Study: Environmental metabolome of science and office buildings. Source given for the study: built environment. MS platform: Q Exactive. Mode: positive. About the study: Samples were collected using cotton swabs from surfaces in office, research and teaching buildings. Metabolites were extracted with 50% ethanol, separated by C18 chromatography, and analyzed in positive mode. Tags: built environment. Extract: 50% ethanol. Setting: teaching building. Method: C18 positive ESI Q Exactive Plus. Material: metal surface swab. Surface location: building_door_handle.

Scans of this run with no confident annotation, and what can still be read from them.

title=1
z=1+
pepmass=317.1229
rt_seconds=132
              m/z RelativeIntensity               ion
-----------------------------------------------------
          317.120              0.14 C14H21O8+ (precursor)
          281.102              0.14 C14H17O6+ (loss of 2 H2O)
          265.143              0.05
          263.091              0.18 C14H15O5+ (loss of 3 H2O)
          251.091              0.10 C13H15O5+ (loss of CH6O3)
          235.096              0.06 C13H15O4+ (loss of CH6O4)
          227.091              0.08 C11H15O5+ (loss of C3H6O3)
          223.097              0.03
          221.081              0.04 C12H13O4+ (loss of C2H8O4)
          209.081              0.33       C11H13O4+
          197.081              0.30       C10H13O4+
          195.063              0.03
          194.057              0.33      C10H10O4+•
          192.078              0.03
          185.081              0.12        C9H13O4+
          182.057              0.09
          181.086              0.03
          178.062              0.06
          172.060              0.04
          170.057              0.04
          167.070              0.09        C9H11O3+
          153.055              0.04
          150.063              0.04
          149.060              0.06         C9H9O2+
          128.107              0.04
          123.117              0.23          C9H15+
          115.039              0.07         C5H7O3+
          103.095              0.08
          102.091              1.00
           97.028              0.03
           87.044              0.04         C4H7O2+
           84.081              0.04
           81.070              0.05           C6H9+
           81.034              0.07          C5H5O+
           69.034              0.03
           62.060              0.05
$$$$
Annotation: Ion C14H21O8+, likely [M+H]+ of C14H20O8; structure open.

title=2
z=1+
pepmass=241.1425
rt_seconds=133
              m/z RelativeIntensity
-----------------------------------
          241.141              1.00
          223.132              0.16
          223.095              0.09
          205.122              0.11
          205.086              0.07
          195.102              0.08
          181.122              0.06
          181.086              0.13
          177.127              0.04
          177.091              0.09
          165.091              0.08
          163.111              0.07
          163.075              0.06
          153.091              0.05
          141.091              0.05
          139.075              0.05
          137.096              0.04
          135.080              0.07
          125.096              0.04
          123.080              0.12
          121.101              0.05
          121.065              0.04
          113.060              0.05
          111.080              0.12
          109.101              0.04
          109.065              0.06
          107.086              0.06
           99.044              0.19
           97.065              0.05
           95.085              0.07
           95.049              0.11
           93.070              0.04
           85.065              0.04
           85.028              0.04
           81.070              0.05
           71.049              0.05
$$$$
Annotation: Losses from the precursor: H2O to 223.132, 2 H2O to 205.122, C2H6O to 195.102, C6H10O4 to 95.085. Formula candidates: C13H21O4+, score 0.89. Assuming C13H21O4+: fragment formulas: 223.132 C13H19O3+, 205.122 C13H17O2+, 195.102 C11H15O3+, 181.122 C11H17O2+, 181.086 C10H13O3+, 177.127 C12H17O+, 177.091 C11H13O2+, 165.091 C10H13O2+, 163.111 C11H15O+, 163.075 C10H11O2+, 153.091 C9H13O2+, 141.091 C8H13O2+, 139.075 C8H11O2+, 137.096 C9H13O+, 135.080 C9H11O+, 125.096 C8H13O+, 123.080 C8H11O+, 121.101 C9H13+, 121.065 C8H9O+, 113.060 C6H9O2+, 111.080 C7H11O+, 109.101 C8H13+, 109.065 C7H9O+, 107.086 C8H11+, 99.044 C5H7O2+, 97.065 C6H9O+, 95.085 C7H11+, 95.049 C6H7O+, 93.070 C7H9+, 85.065 C5H9O+, 85.028 C4H5O2+, 81.070 C6H9+, 71.049 C4H7O+. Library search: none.

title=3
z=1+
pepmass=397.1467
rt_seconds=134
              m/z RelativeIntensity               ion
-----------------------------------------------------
          397.145              1.00 C17H26NaO9+ (precursor)
          379.176              0.01
          367.135              0.01
          345.133              0.02
          333.132              0.01
          313.105              0.01
          236.097              0.01
          235.094              0.12     C11H16NaO4+
          234.086              0.08    C11H15NaO4+•
          219.062              0.01
          185.081              0.02        C9H13O4+
          185.042              0.03      C6H10NaO5+
          184.073              0.01
          167.070              0.15        C9H11O3+
          153.054              0.01
          140.068              0.01
          104.107              0.01
$$$$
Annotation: Tentatively Dihydrosyringin, COc1cc(CCCO)cc(OC)c1OC1OC(CO)C(O)C(O)C1O or a related isomer (C17H26O9, [M+Na]+).
Ranked candidates for C17H26O9 [M+Na]+: Dihydrosyringin, COc1cc(CCCO)cc(OC)c1OC1OC(CO)C(O)C(O)C1O: 0.41; not listed: 0.59

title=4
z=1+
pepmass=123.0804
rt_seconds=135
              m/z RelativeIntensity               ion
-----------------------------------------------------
          123.080              1.00 C8H11O+ (precursor)
          112.039              0.03
          106.029              0.02
          105.070              0.08 C8H9+ (loss of H2O)
          105.034              0.03
          100.024              0.02
           96.089              0.02
           96.052              0.03
           96.044              0.15
           95.085              0.52 C7H11+ (loss of CO)
           95.049              0.68 C6H7O+ (loss of C2H4)
           93.070              0.08 C7H9+ (loss of CH2O)
           88.023              0.04
           81.070              0.34 C6H9+ (loss of C2H2O)
           81.034              0.03 C5H5O+ (loss of C3H6)
           80.049              0.15
           79.054              0.21 C6H7+ (loss of C2H4O)
           79.018              0.06 C5H3O+ (loss of C3H8)
           67.054              0.28 C5H7+ (loss of C3H4O)
           55.055              0.03 C4H7+ (loss of C4H4O)
           55.018              0.02
           53.039              0.03 C4H5+ (loss of C4H6O)
$$$$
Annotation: Ion C8H11O+, likely [M+H]+ of C8H10O; structure open.

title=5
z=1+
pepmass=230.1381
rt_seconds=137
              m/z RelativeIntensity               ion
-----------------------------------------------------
          215.127              0.10
          214.144              0.18
          197.117              0.19
          197.080              0.06
          196.133              0.11
          195.113              0.06
          186.149              0.11 C10H20NO2+ (loss of CO2)
          179.107              0.31
          179.067              0.06
          174.128              0.06
          173.135              0.06
          173.117              0.06 C9H17O3+ (loss of C2H3NO)
          173.096              0.11
          172.133              1.00 C9H18NO2+ (loss of C2H2O2)
          168.138              0.08 C10H18NO+ (loss of CH2O3)
          154.123              0.24 C9H16NO+ (loss of C2H4O3)
          153.091              0.09 C9H13O2+ (loss of C2H7NO2)
          151.112              0.09 C10H15O+ (loss of CH5NO3)
          137.096              0.08 C9H13O+ (loss of C2H7NO3)
          135.080              0.07 C9H11O+ (loss of C2H9NO3)
          133.101              0.21 C10H13+ (loss of CH7NO4)
          123.080              0.06         C8H11O+
          119.086              0.10          C9H11+
          111.080              0.08         C7H11O+
          109.101              0.09          C8H13+
          107.085              0.07          C8H11+
          105.033              0.10          C7H5O+
           99.044              0.24         C5H7O2+
           95.086              0.11          C7H11+
           95.049              0.06          C6H7O+
           93.070              0.08           C7H9+
           86.096              0.08
           81.070              0.07           C6H9+
           72.044              0.09
           61.040              0.09
           58.065              0.06
$$$$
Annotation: Ion formula C11H20NO4+; adduct and structure open. This scan alone may not settle the call.

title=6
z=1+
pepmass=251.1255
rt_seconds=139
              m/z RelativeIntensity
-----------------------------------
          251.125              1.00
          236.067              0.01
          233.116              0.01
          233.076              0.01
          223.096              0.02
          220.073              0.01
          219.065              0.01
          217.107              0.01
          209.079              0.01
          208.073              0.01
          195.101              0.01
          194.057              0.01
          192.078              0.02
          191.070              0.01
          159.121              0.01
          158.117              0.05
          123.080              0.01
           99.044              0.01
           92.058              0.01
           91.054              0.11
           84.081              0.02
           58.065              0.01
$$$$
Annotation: Low-mass fragments fit 158.117 C8H16NO2+, 99.044 C5H7O2+, 84.081 C5H10N+, 58.065 C3H8N+. Formula: undetermined. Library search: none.

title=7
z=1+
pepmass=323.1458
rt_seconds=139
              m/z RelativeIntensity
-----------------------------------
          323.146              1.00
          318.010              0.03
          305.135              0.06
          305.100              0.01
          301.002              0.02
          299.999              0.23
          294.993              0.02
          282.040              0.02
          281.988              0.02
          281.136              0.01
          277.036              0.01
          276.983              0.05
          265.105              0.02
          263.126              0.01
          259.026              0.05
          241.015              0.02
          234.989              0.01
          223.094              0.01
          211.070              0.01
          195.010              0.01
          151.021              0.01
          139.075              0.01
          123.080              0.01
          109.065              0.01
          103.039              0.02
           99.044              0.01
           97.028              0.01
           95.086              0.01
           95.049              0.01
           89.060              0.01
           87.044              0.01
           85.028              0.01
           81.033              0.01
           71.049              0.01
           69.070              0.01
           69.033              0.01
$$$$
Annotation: Ion C15H24NaO6+, likely [M+Na]+ of C15H24O6; structure open.

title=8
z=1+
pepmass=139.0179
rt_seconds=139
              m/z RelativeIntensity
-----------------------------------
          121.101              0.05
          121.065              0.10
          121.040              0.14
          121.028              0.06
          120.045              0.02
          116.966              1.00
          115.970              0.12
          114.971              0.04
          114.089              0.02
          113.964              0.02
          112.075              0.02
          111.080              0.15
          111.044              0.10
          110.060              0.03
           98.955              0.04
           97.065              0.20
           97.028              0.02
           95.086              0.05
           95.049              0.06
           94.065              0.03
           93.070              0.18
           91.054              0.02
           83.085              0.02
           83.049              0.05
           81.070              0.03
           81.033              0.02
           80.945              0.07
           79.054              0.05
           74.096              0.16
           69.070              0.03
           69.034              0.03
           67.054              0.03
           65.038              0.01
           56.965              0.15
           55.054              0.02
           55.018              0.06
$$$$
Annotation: Formula: undetermined. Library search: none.

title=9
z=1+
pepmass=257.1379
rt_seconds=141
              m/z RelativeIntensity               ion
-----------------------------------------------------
          257.137              0.31 C13H21O5+ (precursor)
          239.127              0.16
          239.090              0.08
          221.117              0.13 C13H17O3+ (loss of 2 H2O)
          203.106              0.07 C13H15O2+ (loss of 3 H2O)
          197.116              0.08
          196.112              0.59
          193.085              0.06 C11H13O3+ (loss of C2H8O2)
          183.101              0.13 C10H15O3+ (loss of C3H6O2)
          181.086              0.07 C10H13O3+ (loss of C3H8O2)
          179.106              0.07 C11H15O2+ (loss of C2H6O3)
          175.075              0.05 C11H11O2+ (loss of C2H10O3)
          165.091              0.49 C10H13O2+ (loss of C3H8O3)
          163.075              0.08 C10H11O2+ (loss of C3H10O3)
          153.091              0.06        C9H13O2+
          151.075              0.06        C9H11O2+
          141.091              0.11        C8H13O2+
          140.068              0.08
          137.060              1.00         C8H9O2+
          133.065              0.67          C9H9O+
          125.096              0.07         C8H13O+
          125.060              0.06         C7H9O2+
          123.080              0.11         C8H11O+
          111.080              0.09         C7H11O+
          109.065              0.09          C7H9O+
          107.085              0.09          C8H11+
          105.070              0.14           C8H9+
           99.044              0.19         C5H7O2+
           97.065              0.08          C6H9O+
           95.086              0.09          C7H11+
           95.049              0.06          C6H7O+
           93.070              0.06           C7H9+
           91.054              0.05           C7H7+
           83.049              0.06          C5H7O+
           81.070              0.08           C6H9+
           57.034              0.09          C3H5O+
$$$$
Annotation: Best ion formula, uncertain: C13H21O5+.
Ranked candidates for C13H20O5 [M+H]+: 2-[4-(3-Hydroxypropyl)-2-methoxyphenoxy]-1,3-propanediol, COc1cc(CCCO)ccc1OC(CO)CO: 0.42; not listed: 0.58

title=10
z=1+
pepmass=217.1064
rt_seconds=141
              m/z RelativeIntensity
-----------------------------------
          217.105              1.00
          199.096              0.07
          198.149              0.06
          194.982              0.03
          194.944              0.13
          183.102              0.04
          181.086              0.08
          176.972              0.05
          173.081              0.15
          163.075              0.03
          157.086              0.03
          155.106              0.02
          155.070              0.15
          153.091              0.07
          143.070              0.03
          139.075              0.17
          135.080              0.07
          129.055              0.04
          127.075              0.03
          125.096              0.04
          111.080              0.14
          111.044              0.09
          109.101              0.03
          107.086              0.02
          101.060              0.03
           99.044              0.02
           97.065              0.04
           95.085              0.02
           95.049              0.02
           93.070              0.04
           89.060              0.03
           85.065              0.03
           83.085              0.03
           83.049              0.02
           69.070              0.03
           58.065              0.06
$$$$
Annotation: Losses from the precursor: H2O to 199.096, 2 H2O to 181.086, C2H4O2 to 157.086, CH2O2 + H2O to 153.091. Low-mass fragments fit 173.081 C8H13O4+, 157.086 C8H13O3+, 155.106 C9H15O2+, 155.070 C8H11O3+, 143.070 C7H11O3+, 129.055 C6H9O3+, 127.075 C7H11O2+, 125.096 C8H13O+, 111.080 C7H11O+, 111.044 C6H7O2+, 109.101 C8H13+, 107.086 C8H11+, 101.060 C5H9O2+, 99.044 C5H7O2+, 97.065 C6H9O+, 95.085 C7H11+, 95.049 C6H7O+, 93.070 C7H9+, 89.060 C4H9O2+, 85.065 C5H9O+, 83.085 C6H11+, 83.049 C5H7O+, 69.070 C5H9+, 58.065 C3H8N+. Formula: undetermined. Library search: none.

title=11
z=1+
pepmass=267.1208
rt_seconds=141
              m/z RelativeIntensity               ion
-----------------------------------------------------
          267.120              1.00 C12H20NaO5+ (precursor)
          249.148              0.12
          249.111              0.10
          244.886              0.03
          231.138              0.06
          231.101              0.03
          225.092              0.03
          209.117              0.15 C12H17O3+ (loss of H3NaO2)
          207.138              0.04
          207.100              0.04 C10H16NaO3+ (loss of C2H4O2)
          203.106              0.03
          191.107              0.06 C12H15O2+ (loss of H5NaO3)
          189.128              0.04
          189.091              0.03 C12H13O2+ (loss of H7NaO3)
          185.081              0.05 C9H13O4+ (loss of C3H7NaO)
          167.107              0.04       C10H15O2+
          153.055              0.03         C8H9O3+
          149.096              0.04        C10H13O+
          141.091              0.03        C8H13O2+
          133.086              0.03        C6H13O3+
          125.060              0.06         C7H9O2+
          123.080              0.05         C8H11O+
          121.101              0.04          C9H13+
          111.081              0.03         C7H11O+
          109.065              0.04          C7H9O+
          107.085              0.03          C8H11+
          101.060              0.03         C5H9O2+
           99.044              0.08         C5H7O2+
           97.065              0.04          C6H9O+
           95.085              0.04          C7H11+
           95.049              0.04          C6H7O+
           93.070              0.03           C7H9+
           89.060              0.04         C4H9O2+
           85.065              0.03          C5H9O+
           81.070              0.04           C6H9+
           73.028              0.03         C3H5O2+
$$$$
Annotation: Ion C12H20NaO5+, likely [M+Na]+ of C12H20O5; structure open.

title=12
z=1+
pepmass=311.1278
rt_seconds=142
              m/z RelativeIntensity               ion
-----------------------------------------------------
          293.141              0.04
          293.113              0.04
          275.108              0.10
          271.025              0.03
          269.117              0.06 C17H17O3+ (loss of C2H2O)
          265.124              0.03
          257.097              0.04 C19H13O+ (loss of 3 H2O)
          254.090              0.02
          253.086              0.25 C16H13O3+ (loss of C3H6O)
          251.109              0.06
          251.090              0.06
          249.146              0.03
          249.092              0.04
          247.113              0.02
          237.092              0.04 C16H13O2+ (loss of C3H6O2)
          236.067              0.04
          235.075              0.02
          233.096              0.02
          225.091              0.11 C15H13O2+ (loss of C4H6O2)
          223.096              0.03
          221.080              0.13 C12H13O4+ (loss of C7H6)
          212.079              0.09
          211.075              1.00       C14H11O2+
          209.080              0.02
          206.057              0.03
          199.076              0.03
          197.081              0.07       C10H13O4+
          183.080              0.03
          181.084              0.03
          125.058              0.02
          123.079              0.02
          103.038              0.04
          101.058              0.02
           99.043              0.03
           95.048              0.03
           89.058              0.03
$$$$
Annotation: Ion C19H19O4+, likely [M+H]+ of C19H18O4; structure open.
Ranked candidates for C19H18O4 [M+H]+: O=C1CCc2ccc(O)c(c2)-c2cc(ccc2O)CCC(=O)C1 (in silico): 0.11; O=C1C=CC(O)Cc2ccc(O)c(c2)-c2cc(ccc2O)CC1: 0.06; not listed: 0.83

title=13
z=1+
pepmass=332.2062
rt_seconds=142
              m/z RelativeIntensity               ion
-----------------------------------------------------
          332.210              0.04 C16H30NO6+ (precursor)
          315.085              0.06
          309.009              0.04
          308.901              0.03
          297.134              0.04
          287.081              0.20
          229.163              0.21
          228.159              1.00      C12H22NO3+
          210.149              0.04      C12H20NO2+
          189.112              0.04        C9H17O4+
          181.087              0.03
          181.050              0.10         C9H9O4+
          177.068              0.18
          169.050              0.03
          167.070              0.09        C9H11O3+
          165.054              0.06         C9H9O3+
          163.039              0.12         C9H7O3+
          151.075              0.04        C9H11O2+
          150.063              0.04
          149.060              0.72         C9H9O2+
          147.045              0.05         C9H7O2+
          137.060              0.06         C8H9O2+
          125.096              0.04
          123.080              0.05         C8H11O+
          123.044              0.13         C7H7O2+
          118.086              0.05
          113.060              0.03
          109.065              0.03
          105.034              0.04
           99.044              0.07         C5H7O2+
           95.086              0.03
           95.049              0.04
           86.096              0.05
           83.049              0.03
           81.070              0.04
           70.065              0.03
$$$$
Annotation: Best ion formula, uncertain: C16H30NO6+. This scan alone may not settle the call.

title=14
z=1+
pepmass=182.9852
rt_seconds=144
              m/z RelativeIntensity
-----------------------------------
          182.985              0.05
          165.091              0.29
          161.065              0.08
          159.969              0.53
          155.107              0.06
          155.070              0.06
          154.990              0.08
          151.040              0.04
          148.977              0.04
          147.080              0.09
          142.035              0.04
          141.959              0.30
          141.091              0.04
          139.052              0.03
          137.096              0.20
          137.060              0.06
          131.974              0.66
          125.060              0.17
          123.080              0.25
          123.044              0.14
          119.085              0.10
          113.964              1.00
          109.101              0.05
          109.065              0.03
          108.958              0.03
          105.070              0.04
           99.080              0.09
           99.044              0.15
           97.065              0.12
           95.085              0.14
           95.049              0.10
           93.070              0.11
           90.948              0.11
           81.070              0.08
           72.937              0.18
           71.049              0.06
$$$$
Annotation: Likely iron adduct ion: FeC5H7N2O2+. This scan alone may not settle the call.

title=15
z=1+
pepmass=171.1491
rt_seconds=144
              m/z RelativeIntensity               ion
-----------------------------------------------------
          171.149              1.00 C9H19N2O+ (precursor)
          153.091              0.34
          153.055              0.05
          148.977              0.40
          148.018              0.42
          139.039              0.04
          135.080              0.22
          130.966              0.12
          130.050              0.05
          130.008              0.16
          125.961              0.07
          125.096              0.34 C8H13O+ (loss of CH6N2)
          125.060              0.06
          120.024              0.10
          111.080              0.18 C7H11O+ (loss of C2H8N2)
          111.044              0.10
          109.101              0.07 C8H13+ (loss of CH6N2O)
          109.065              0.05
          107.950              0.04
          107.086              0.43 C8H11+ (loss of CH8N2O)
           99.044              0.05
           97.101              0.05 C7H13+ (loss of C2H6N2O)
           97.065              0.05 C6H9O+ (loss of C3H10N2)
           97.008              0.16
           95.049              0.06
           93.070              0.25 C7H9+ (loss of C2H10N2O)
           89.071              0.53 C3H9N2O+ (loss of C6H10)
           83.085              0.13 C6H11+ (loss of C3H8N2O)
           81.070              0.07 C6H9+ (loss of C3H10N2O)
           79.054              0.15 C6H7+ (loss of C3H12N2O)
           72.044              0.27 C3H6NO+ (loss of C6H13N)
           71.049              0.13          C4H7O+
           69.070              0.06           C5H9+
           67.054              0.05           C5H7+
           57.034              0.04          C3H5O+
           55.055              0.07           C4H7+
$$$$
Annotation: Tentatively 3-Cyclohexyl-1,1-dimethylurea, CN(C)C(=O)NC1CCCCC1 or a related isomer (C9H18N2O, [M+H]+). This scan alone may not settle the call.
Ranked candidates for C9H18N2O [M+H]+: 3-Cyclohexyl-1,1-dimethylurea, CN(C)C(=O)NC1CCCCC1: 0.40; not listed: 0.60
